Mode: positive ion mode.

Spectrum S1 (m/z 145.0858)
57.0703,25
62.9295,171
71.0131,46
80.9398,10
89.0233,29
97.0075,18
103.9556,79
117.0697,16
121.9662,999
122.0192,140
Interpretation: Ion formula probably C7H13O3+. Some main peaks are unassigned, so the spectrum may be mixed. tR 437 s.

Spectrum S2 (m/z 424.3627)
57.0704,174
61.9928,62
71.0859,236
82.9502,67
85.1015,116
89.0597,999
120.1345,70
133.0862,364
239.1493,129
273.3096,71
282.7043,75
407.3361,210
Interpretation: [M+NH4]+ of C22H46O6; probably Laureth-5, CCCCCCCCCCCCOCCOCCOCCOCCOCCO or a near isomer. Class: Organooxygen compounds. Confidence 0.74. tR 430 s.
Fragment ions: 57.0704 C4H9+; 71.0859 C5H11+; 85.1015 C6H13+; 239.1493 C10H23O6+ (loss of C12H27N); 407.3361 C22H47O6+ (loss of NH3)
Structure candidates for C22H46O6 [M+NH4]+, most likely first: Laureth-5, CCCCCCCCCCCCOCCOCCOCCOCCOCCO 0.74; something else 0.26

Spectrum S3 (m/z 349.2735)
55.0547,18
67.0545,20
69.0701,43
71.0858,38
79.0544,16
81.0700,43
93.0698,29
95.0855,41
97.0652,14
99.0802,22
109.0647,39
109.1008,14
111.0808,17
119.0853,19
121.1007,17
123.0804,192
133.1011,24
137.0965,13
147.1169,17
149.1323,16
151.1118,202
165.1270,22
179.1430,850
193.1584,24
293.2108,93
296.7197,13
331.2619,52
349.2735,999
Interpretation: [M+H]+ of C22H36O3; a weak lead is 12,15-Epoxy-13,14-dimethyleicosa-10,12,14-trienoic acid, CCCCCc1oc(C=CCCCCCCCCC(=O)O)c(C)c1C or something close to it. Confidence 0.54. tR 421 s.
Fragment ions: 69.0701 C5H9+; 71.0858 C5H11+; 81.0700 C6H9+; 95.0855 C7H11+; 109.0647 C7H9O+; 123.0804 C8H11O+; 151.1118 C10H15O+ (loss of C12H22O2); 179.1430 C12H19O+ (loss of C10H18O2); 293.2108 C18H29O3+ (loss of C4H8); 349.2735 precursor
Structure candidates for C22H36O3 [M+H]+, most likely first: 12,15-Epoxy-13,14-dimethyleicosa-10,12,14-trienoic acid, CCCCCc1oc(C=CCCCCCCCCC(=O)O)c(C)c1C 0.54; something else 0.46

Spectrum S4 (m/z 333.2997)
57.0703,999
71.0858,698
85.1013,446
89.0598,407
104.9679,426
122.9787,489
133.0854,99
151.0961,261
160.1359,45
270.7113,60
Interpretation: [M+H]+ of C19H40O4; a weak lead is 2-[2-(2-tridecoxyethoxy)ethoxy]ethanol, CCCCCCCCCCCCCOCCOCCOCCO or something close to it. Class: Organooxygen compounds. Confidence 0.52. tR 427 s.
Fragment ions: 57.0703 C4H9+; 71.0858 C5H11+; 85.1013 C6H13+; 151.0961 C6H15O4+ (loss of C13H26)
Structure candidates for C19H40O4 [M+H]+, most likely first: 2-[2-(2-tridecoxyethoxy)ethoxy]ethanol, CCCCCCCCCCCCCOCCOCCOCCO 0.34; 2-[2-[2-(11-methyldodecoxy)ethoxy]ethoxy]ethanol, CC(C)CCCCCCCCCCOCCOCCOCCO 0.09; something else 0.57

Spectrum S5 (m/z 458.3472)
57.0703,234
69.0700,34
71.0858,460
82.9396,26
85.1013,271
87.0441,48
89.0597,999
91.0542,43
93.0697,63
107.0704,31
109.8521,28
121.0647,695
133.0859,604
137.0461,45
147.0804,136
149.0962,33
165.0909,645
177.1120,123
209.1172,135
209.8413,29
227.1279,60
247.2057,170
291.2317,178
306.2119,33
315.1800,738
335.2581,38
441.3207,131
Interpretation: [M+NH4]+ of C25H44O6; a weak lead is CCCCCCCCCc1ccc(OCCOCCOCCOCCOCCO)cc1 or something close to it. Class: Benzene and substituted derivatives. Confidence 0.51. tR 417 s.
Fragment ions: 57.0703 C4H9+; 71.0858 C5H11+; 85.1013 C6H13+; 87.0441 C4H7O2+; 91.0542 C7H7+; 93.0697 C7H9+; 121.0647 C8H9O+; 147.0804 C10H11O+; 165.0909 C10H13O2+; 209.1172 C12H17O3+; 227.1279 C12H19O4+; 247.2057 C17H27O+; 315.1800 C16H27O6+ (loss of C9H21N); 441.3207 C25H45O6+ (loss of NH3)
Structure candidates for C25H44O6 [M+NH4]+, most likely first: CCCCCCC(C)(C)c1ccc(OCCOCCOCCOCCOCCO)cc1 0.28; CCCCCCCCCc1ccc(OCCOCCOCCOCCOCCO)cc1 0.14; something else 0.58

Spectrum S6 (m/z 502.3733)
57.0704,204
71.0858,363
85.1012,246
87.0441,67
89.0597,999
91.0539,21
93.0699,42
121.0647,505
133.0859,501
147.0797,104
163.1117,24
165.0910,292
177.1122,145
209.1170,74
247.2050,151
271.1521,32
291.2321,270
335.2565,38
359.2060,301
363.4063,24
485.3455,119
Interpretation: [M+NH4]+ of C27H48O7; a weak lead is CCCCCCCCCc1ccc(OCCOCCOCCOCCOCCOCCO)cc1 or something close to it. Class: Benzene and substituted derivatives. Confidence 0.51. tR 415 s.
Fragment ions: 57.0704 C4H9+; 71.0858 C5H11+; 85.1012 C6H13+; 87.0441 C4H7O2+; 93.0699 C7H9+; 121.0647 C8H9O+; 147.0797 C10H11O+; 165.0910 C10H13O2+; 209.1170 C12H17O3+; 247.2050 C17H27O+; 359.2060 C18H31O7+ (loss of C9H21N)
Structure candidates for C27H48O7 [M+NH4]+, most likely first: CCCCCCC(C)(C)c1ccc(OCCOCCOCCOCCOCCOCCO)cc1 0.21; CCCCCCCCCc1ccc(OCCOCCOCCOCCOCCOCCO)cc1 0.14; something else 0.65

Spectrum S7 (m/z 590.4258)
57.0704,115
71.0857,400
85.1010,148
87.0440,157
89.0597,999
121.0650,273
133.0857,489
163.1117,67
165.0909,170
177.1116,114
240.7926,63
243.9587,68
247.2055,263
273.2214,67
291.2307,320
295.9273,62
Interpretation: [M+NH4]+ of C31H56O9; a weak lead is CCCCCCCCCc1ccc(OCCOCCOCCOCCOCCOCCOCCOCCO)cc1 or something close to it. Class: Phenol ethers. Confidence 0.53. tR 414 s.
Fragment ions: 57.0704 C4H9+; 71.0857 C5H11+; 85.1010 C6H13+; 87.0440 C4H7O2+; 121.0650 C8H9O+; 163.1117 C11H15O+; 165.0909 C10H13O2+; 247.2055 C17H27O+; 273.2214 C19H29O+
Structure candidates for C31H56O9 [M+NH4]+, most likely first: CCCCCCCCCc1ccc(OCCOCCOCCOCCOCCOCCOCCOCCO)cc1 0.42; CCCCCCC(C)(C)c1ccc(OCCOCCOCCOCCOCCOCCOCCOCCO)cc1 0.07; CCC(C)CCC(CC)c1ccc(OCCOCCOCCOCCOCCOCCOCCOCCO)cc1 0.03; something else 0.48

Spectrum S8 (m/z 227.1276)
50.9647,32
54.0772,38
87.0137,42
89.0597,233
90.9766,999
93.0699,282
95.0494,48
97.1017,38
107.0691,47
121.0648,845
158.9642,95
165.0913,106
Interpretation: The ion is C12H19O4+. Confidence 0.94. tR 419 s.
Fragment ions: 89.0597 C4H9O2+ (loss of C8H10O2); 93.0699 C7H9+ (loss of C5H10O4); 95.0494 C6H7O+ (loss of C6H12O3); 121.0648 C8H9O+ (loss of C4H10O3); 165.0913 C10H13O2+ (loss of C2H6O2)

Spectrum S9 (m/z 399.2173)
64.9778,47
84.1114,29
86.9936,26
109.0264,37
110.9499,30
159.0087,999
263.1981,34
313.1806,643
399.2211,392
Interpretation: Ion formula probably C19H36NaO5S+. Confidence 0.71. tR 431 s.
Fragment ions: 159.0087 C4H8NaO3S+; 313.1806 C15H30NaO3S+ (loss of C4H6O2); 399.2211 precursor

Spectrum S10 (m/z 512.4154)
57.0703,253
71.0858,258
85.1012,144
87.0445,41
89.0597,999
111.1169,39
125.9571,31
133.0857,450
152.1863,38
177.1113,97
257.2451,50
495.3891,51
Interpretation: [M+NH4]+ of C26H54O8; a weak lead is Dodecylheptaglycol, CCCCCCCCCCCCOCCOCCOCCOCCOCCOCCOCCO or something close to it. Class: Organooxygen compounds. Confidence 0.53. tR 426 s.
Fragment ions: 57.0703 C4H9+; 71.0858 C5H11+; 85.1012 C6H13+; 87.0445 C4H7O2+; 89.0597 C4H9O2+; 133.0857 C6H13O3+; 177.1113 C8H17O4+; 495.3891 C26H55O8+ (loss of NH3)
Structure candidates for C26H54O8 [M+NH4]+, most likely first: Dodecylheptaglycol, CCCCCCCCCCCCOCCOCCOCCOCCOCCOCCOCCO 0.53; something else 0.47

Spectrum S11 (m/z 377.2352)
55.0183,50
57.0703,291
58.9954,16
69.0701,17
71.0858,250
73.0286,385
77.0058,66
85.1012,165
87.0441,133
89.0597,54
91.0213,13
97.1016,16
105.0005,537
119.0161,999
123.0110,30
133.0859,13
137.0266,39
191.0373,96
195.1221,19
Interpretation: Likely formula C19H36O5S ([M+H]+, ion C19H37O5S+). Class: Carboxylic acids and derivatives. Confidence 0.89. tR 429 s.
Fragment ions: 55.0183 C3H3O+; 57.0703 C4H9+; 71.0858 C5H11+; 73.0286 C3H5O2+; 77.0058 C2H5OS+; 85.1012 C6H13+; 87.0441 C4H7O2+; 105.0005 C3H5O2S+; 119.0161 C4H7O2S+; 191.0373 C7H11O4S+ (loss of C12H26O)

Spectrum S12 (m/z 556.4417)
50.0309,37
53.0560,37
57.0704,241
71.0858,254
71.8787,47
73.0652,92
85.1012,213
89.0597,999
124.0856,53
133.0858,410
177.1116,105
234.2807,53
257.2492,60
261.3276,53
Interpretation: [M+NH4]+ of C28H58O9; probably Octaethylene glycol monododecyl ether, CCCCCCCCCCCCOCCOCCOCCOCCOCCOCCOCCOCCO or a near isomer. Class: Organooxygen compounds. Confidence 0.73. tR 425 s.
Fragment ions: 57.0704 C4H9+; 71.0858 C5H11+; 73.0652 C4H9O+; 85.1012 C6H13+; 89.0597 C4H9O2+; 133.0858 C6H13O3+; 177.1116 C8H17O4+
Structure candidates for C28H58O9 [M+NH4]+, most likely first: Octaethylene glycol monododecyl ether, CCCCCCCCCCCCOCCOCCOCCOCCOCCOCCOCCOCCO 0.73; something else 0.27

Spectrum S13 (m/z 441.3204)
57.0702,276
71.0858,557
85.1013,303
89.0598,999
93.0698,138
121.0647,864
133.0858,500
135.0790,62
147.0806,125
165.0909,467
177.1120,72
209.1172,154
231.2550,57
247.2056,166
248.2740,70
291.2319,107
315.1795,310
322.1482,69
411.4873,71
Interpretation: [M+H]+ of C25H44O6; a weak lead is CCCCCCCCCc1ccc(OCCOCCOCCOCCOCCO)cc1 or something close to it. Confidence 0.52. tR 417 s.
Fragment ions: 57.0702 C4H9+; 71.0858 C5H11+; 85.1013 C6H13+; 93.0698 C7H9+; 121.0647 C8H9O+; 147.0806 C10H11O+; 165.0909 C10H13O2+; 209.1172 C12H17O3+; 247.2056 C17H27O+ (loss of C8H18O5); 291.2319 C19H31O2+ (loss of C6H14O4); 315.1795 C16H27O6+ (loss of C9H18)
Structure candidates for C25H44O6 [M+H]+, most likely first: CCCCCCCCCc1ccc(OCCOCCOCCOCCOCCO)cc1 0.28; CCCCCCC(C)(C)c1ccc(OCCOCCOCCOCCOCCO)cc1 0.14; something else 0.58

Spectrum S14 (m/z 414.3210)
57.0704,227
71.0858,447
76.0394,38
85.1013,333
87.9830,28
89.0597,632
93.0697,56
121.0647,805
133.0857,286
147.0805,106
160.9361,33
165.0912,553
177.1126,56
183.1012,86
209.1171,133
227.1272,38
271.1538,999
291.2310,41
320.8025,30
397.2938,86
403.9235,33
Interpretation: Likely formula C23H40O5 ([M+NH4]+, ion C23H44NO5+). Confidence 0.98. tR 418 s.
Fragment ions: 57.0704 C4H9+; 71.0858 C5H11+; 85.1013 C6H13+; 93.0697 C7H9+; 121.0647 C8H9O+; 147.0805 C10H11O+; 165.0912 C10H13O2+; 183.1012 C10H15O3+; 209.1171 C12H17O3+; 271.1538 C14H23O5+ (loss of C9H21N); 397.2938 C23H41O5+ (loss of NH3)
Structure candidates for C23H40O5 [M+NH4]+, most likely first: CCCCCCC(C)(C)c1ccc(OCCOCCOCCOCCO)cc1 0.30; something else 0.70

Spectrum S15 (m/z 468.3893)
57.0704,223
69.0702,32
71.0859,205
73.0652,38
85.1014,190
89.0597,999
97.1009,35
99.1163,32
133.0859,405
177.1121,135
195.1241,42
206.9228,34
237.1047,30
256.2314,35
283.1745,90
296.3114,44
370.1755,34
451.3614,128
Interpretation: [M+NH4]+ of C24H50O7; a weak lead is Hexaethylene glycol monododecyl ether, CCCCCCCCCCCCOCCOCCOCCOCCOCCOCCO or something close to it. Class: Organooxygen compounds. Confidence 0.56. tR 428 s.
Fragment ions: 57.0704 C4H9+; 71.0859 C5H11+; 85.1014 C6H13+; 283.1745 C12H27O7+ (loss of C12H27N)
Structure candidates for C24H50O7 [M+NH4]+, most likely first: Hexaethylene glycol monododecyl ether, CCCCCCCCCCCCOCCOCCOCCOCCOCCOCCO 0.56; something else 0.44

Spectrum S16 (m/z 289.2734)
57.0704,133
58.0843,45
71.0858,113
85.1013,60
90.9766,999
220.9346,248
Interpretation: Likely formula C17H36O3 ([M+H]+, ion C17H37O3+). Some main peaks are unassigned, so the spectrum may be mixed. tR 427 s.

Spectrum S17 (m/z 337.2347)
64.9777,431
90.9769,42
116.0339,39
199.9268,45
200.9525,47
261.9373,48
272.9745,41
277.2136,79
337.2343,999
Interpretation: Ion formula probably C18H34NaO4+. Another ion of the same compound would help confirm this. tR 433 s.

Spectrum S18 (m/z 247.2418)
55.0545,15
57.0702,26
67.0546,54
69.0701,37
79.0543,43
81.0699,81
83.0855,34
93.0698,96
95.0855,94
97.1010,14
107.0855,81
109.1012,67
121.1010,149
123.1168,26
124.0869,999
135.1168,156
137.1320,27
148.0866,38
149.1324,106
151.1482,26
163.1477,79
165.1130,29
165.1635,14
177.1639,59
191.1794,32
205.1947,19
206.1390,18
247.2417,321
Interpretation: The ion is C18H31+. Some main peaks are unassigned, so the spectrum may be mixed. tR 416 s.

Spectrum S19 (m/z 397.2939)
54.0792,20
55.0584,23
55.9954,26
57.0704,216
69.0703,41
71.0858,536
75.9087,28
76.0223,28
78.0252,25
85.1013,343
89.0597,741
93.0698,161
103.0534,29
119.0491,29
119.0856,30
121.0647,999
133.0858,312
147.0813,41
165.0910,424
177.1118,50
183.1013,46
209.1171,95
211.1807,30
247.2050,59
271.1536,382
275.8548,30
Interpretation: [M+H]+ of C23H40O5; a weak lead is nonoxynol 4, CCCCCCCCCc1ccc(OCCOCCOCCOCCO)cc1 or something close to it. Confidence 0.51. tR 416 s.
Fragment ions: 57.0704 C4H9+; 69.0703 C5H9+; 71.0858 C5H11+; 85.1013 C6H13+; 93.0698 C7H9+; 121.0647 C8H9O+; 147.0813 C10H11O+; 165.0910 C10H13O2+; 183.1013 C10H15O3+; 209.1171 C12H17O3+ (loss of C11H24O2); 247.2050 C17H27O+ (loss of C6H14O4); 271.1536 C14H23O5+ (loss of C9H18)
Structure candidates for C23H40O5 [M+H]+, most likely first: CCCCCCC(C)(C)c1ccc(OCCOCCOCCOCCO)cc1 0.17; nonoxynol 4, CCCCCCCCCc1ccc(OCCOCCOCCOCCO)cc1 0.15; something else 0.68

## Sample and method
Source given for the study: environmental samples
MS platform: Q Exactive
Sample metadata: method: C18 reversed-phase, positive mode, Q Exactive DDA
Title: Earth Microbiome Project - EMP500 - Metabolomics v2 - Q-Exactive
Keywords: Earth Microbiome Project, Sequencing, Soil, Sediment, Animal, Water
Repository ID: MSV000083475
